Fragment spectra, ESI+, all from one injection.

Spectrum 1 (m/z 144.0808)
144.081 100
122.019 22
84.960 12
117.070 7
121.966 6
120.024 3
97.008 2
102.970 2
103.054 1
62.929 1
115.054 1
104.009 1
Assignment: Ion formula C10H10N+; adduct and structure open. Possibly formed in the source. Eluted at 3.2 min.

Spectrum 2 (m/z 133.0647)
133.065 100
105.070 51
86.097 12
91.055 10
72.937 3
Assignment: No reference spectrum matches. No formula scored well. Losses from the precursor: CO to 105.070, C2H2O to 91.055. Fragments with one fitting formula: 105.070 C8H9+, 91.055 C7H7+, 86.097 C5H12N+. Eluted at 3.3 min.

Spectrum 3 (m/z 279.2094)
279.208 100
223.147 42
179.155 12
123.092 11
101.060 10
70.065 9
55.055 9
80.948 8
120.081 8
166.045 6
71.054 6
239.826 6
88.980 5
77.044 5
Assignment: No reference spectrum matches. No formula scored well. Losses from the precursor: C4H8 to 223.147. Fragments with one fitting formula: 70.065 C4H8N+, 55.055 C4H7+. Eluted at 3.3 min.

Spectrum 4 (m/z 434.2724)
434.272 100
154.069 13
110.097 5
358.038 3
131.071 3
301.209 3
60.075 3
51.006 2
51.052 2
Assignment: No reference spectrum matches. No formula scored well. Fragments with one fitting formula: 131.071 C6H11O3+, 110.097 C7H12N+. Eluted at 3.4 min.

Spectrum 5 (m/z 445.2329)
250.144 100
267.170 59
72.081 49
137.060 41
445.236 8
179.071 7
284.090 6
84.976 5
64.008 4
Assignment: Tentatively JBIR-94, COc1cc(CCC(=O)NCCCCNC(=O)CCc2ccc(O)c(OC)c2)ccc1O (C24H32N2O6, [M+H]+). Class: Phenols. Confidence 0.69. Eluted at 3.4 min.
Candidates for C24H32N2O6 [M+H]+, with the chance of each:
  JBIR-94, COc1cc(CCC(=O)NCCCCNC(=O)CCc2ccc(O)c(OC)c2)ccc1O, p=0.69
  none of these, p=0.31
Assigned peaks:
  m/z 445.236 C24H33N2O6+ (precursor)
  m/z 267.170 C14H23N2O3+ (loss of C10H10O3)
  m/z 250.144 C14H20NO3+ (loss of C10H13NO3)
  m/z 179.071 C10H11O3+
  m/z 137.060 C8H9O2+
  m/z 72.081 C4H10N+

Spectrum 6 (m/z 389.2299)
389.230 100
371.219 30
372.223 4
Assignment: Tentatively Arbaprostil, CCCCCC(C)(O)C=CC1C(O)CC(=O)C1CC=CCCCC(=O)O (C21H34O5, [M+Na]+). Confidence 0.65. Eluted at 3.4 min.
Candidates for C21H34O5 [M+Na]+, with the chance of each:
  Arbaprostil, CCCCCC(C)(O)C=CC1C(O)CC(=O)C1CC=CCCCC(=O)O, p=0.65
  Prostaglandin E2 methyl ester, CCCCCC(O)C=CC1C(O)CC(=O)C1CC=CCCCC(=O)OC, p=0.04
  CCCCCC(O)C=CC1C(CCCCCCC(=O)O)=C(C=O)CC1O, p=0.03
  none of these, p=0.28
Assigned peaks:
  m/z 389.230 C21H34NaO5+ (precursor)
  m/z 371.219 C21H32NaO4+ (loss of H2O)

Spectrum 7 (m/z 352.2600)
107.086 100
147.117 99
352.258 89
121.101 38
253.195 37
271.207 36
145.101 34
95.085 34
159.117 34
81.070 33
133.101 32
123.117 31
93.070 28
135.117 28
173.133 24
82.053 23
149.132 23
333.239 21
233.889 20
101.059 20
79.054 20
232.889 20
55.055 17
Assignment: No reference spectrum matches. No formula scored well. Fragments with one fitting formula: 173.133 C13H17+, 159.117 C12H15+, 149.132 C11H17+, 147.117 C11H15+, 145.101 C11H13+, 135.117 C10H15+, 133.101 C10H13+, 123.117 C9H15+, 121.101 C9H13+, 107.086 C8H11+, 95.085 C7H11+, 93.070 C7H9+, 81.070 C6H9+, 79.054 C6H7+, 55.055 C4H7+. Eluted at 3.4 min.

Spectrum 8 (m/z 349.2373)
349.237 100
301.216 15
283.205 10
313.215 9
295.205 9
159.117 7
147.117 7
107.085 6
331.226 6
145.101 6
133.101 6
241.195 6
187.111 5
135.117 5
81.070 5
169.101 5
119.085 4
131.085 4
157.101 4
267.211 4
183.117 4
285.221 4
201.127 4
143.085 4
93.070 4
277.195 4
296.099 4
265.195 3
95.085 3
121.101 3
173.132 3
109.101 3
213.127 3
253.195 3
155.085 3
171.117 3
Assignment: Tentatively Alfadolone, CC12CC(=O)C3C(CCC4CC(O)CCC43C)C1CCC2C(=O)CO (C21H32O4, [M+H]+). Confidence 0.61. Eluted at 3.4 min.
Candidates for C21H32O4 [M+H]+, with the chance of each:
  Alfadolone, CC12CC(=O)C3C(CCC4CC(O)CCC43C)C1CCC2C(=O)CO, p=0.61
  CC(=O)C1(O)CCC2C3CCC4CC(O)CCC4(C)C3C(=O)CC21C, p=0.07
  CC12CCCCC1CCC1C2C2CC3(C(O)O2)C(C(=O)CO)CCC13, p=0.05
  CC12CCC(O)CC1CCC1C2C(=O)CC2(C)C1CCC(=O)C2(C)O, p=0.04
  none of these, p=0.23
Assigned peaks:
  m/z 349.237 C21H33O4+ (precursor)
  m/z 331.226 C21H31O3+ (loss of H2O)
  m/z 313.215 C21H29O2+ (loss of 2 H2O)
  m/z 301.216 C20H29O2+ (loss of CH4O2)
  m/z 295.205 C21H27O+ (loss of 3 H2O)
  m/z 285.221 C20H29O+ (loss of CH2O2 + H2O)
  m/z 283.205 C20H27O+ (loss of CH6O3)
  m/z 277.195 C21H25+ (loss of H8O4)
  m/z 267.211 C20H27+ (loss of CH6O4)
  m/z 265.195 C20H25+ (loss of CH8O4)
  m/z 253.195 C19H25+ (loss of C2H8O4)
  m/z 241.195 C18H25+ (loss of C3H8O4)
  m/z 201.127 C14H17O+ (loss of C7H16O3)
  m/z 187.111 C13H15O+ (loss of C8H18O3)
  m/z 183.117 C14H15+ (loss of C7H18O4)
  m/z 173.132 C13H17+ (loss of C8H16O4)
  m/z 171.117 C13H15+ (loss of C8H18O4)
  m/z 169.101 C13H13+ (loss of C8H20O4)
  m/z 159.117 C12H15+ (loss of C9H18O4)
  m/z 157.101 C12H13+ (loss of C9H20O4)
  m/z 155.085 C12H11+ (loss of C9H22O4)
  m/z 147.117 C11H15+
  m/z 145.101 C11H13+
  m/z 143.085 C11H11+
  m/z 135.117 C10H15+
  m/z 133.101 C10H13+
  m/z 131.085 C10H11+
  m/z 121.101 C9H13+
  m/z 119.085 C9H11+
  m/z 109.101 C8H13+
  m/z 107.085 C8H11+
  m/z 95.085 C7H11+
  m/z 93.070 C7H9+
  m/z 81.070 C6H9+

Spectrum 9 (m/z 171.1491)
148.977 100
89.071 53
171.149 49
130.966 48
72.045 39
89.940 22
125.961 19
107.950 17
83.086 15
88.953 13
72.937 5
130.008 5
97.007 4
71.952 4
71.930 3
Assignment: Tentative composition C9H19N2O+. Much of the strong signal is not assigned to this ion. Eluted at 3.4 min.

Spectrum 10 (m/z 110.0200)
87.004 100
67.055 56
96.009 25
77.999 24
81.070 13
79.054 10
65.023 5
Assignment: Probably not a sample metabolite as such: magnesium adduct ion, MgC2H4N3O+. A better scan would help confirm this. Confidence 0.90. Eluted at 3.5 min.

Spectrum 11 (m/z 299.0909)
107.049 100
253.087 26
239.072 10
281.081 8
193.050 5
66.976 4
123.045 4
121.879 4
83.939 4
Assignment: C17H15O5+; most likely C17H14O5 as [M+H]+. No structure assigned. Confidence 0.85. Eluted at 3.5 min.
Candidates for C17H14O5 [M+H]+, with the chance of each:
  O=C1C=C(c2ccc(O)cc2O)C(Cc2ccc(O)cc2)O1, p=0.49
  O=C(O)C=C1c2ccc(O)cc2OC1Cc1ccc(O)cc1, p=0.04
  O=C1OC(Cc2ccc(O)cc2)C(c2ccc(O)cc2)=C1O, p=0.03
  none of these, p=0.44
Assigned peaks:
  m/z 281.081 C17H13O4+ (loss of H2O)
  m/z 253.087 C16H13O3+ (loss of CH2O2)
  m/z 193.050 C10H9O4+ (loss of C7H6O)
  m/z 107.049 C7H7O+ (loss of C10H8O4)

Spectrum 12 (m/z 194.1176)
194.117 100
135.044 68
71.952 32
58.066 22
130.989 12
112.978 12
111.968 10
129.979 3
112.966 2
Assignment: C11H16NO2+; most likely C11H16NO2 as [M]+. No structure assigned. Confidence 0.81. Eluted at 3.5 min.
Candidates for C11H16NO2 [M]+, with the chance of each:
  (4-carboxyphenyl)methyl-trimethylazanium, C[N+](C)(C)Cc1ccc(C(=O)O)cc1, p=0.48
  (3-carboxyphenyl)methyl-trimethylazanium, C[N+](C)(C)Cc1cccc(C(=O)O)c1, p=0.03
  none of these, p=0.49
Assigned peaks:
  m/z 194.117 C11H16NO2+ (precursor)
  m/z 135.044 C8H7O2+ (loss of C3H9N)
  m/z 58.066 C3H8N+ (loss of C8H8O2)

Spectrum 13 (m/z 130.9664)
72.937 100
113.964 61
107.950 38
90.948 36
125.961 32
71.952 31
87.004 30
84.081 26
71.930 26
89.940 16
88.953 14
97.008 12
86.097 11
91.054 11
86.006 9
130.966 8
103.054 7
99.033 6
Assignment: Reads as inorganic or metal-containing ion. Confidence 0.80. Eluted at 3.5 min.

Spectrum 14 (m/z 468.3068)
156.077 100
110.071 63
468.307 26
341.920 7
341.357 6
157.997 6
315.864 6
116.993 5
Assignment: Tentative composition C24H42N3O6+. Confidence 0.81. Eluted at 3.6 min.
Candidates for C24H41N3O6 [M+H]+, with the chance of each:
  CCCCCCCCC1OOC(CCCCCCCC(=O)NC(Cc2cnc[nH]2)C(=O)O)O1 (in silico), p=0.11
  none of these, p=0.89
Assigned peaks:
  m/z 468.307 C24H42N3O6+ (precursor)
  m/z 156.077 C6H10N3O2+
  m/z 116.993 C2HN2O4+
  m/z 110.071 C5H8N3+

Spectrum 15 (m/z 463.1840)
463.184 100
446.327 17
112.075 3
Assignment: Ion formula C24H28N2NaO6+; adduct and structure open. Another ion of the same compound would help confirm this. Eluted at 3.7 min.

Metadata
Sample origin: Rattus
Instrument: Q Exactive
Preparation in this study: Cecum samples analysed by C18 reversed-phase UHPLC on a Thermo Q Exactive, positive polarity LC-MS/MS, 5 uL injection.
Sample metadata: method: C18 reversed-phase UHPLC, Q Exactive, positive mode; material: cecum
Project: SEED - Rat Cecum
Keywords: SEED, CMI, rat, cecum
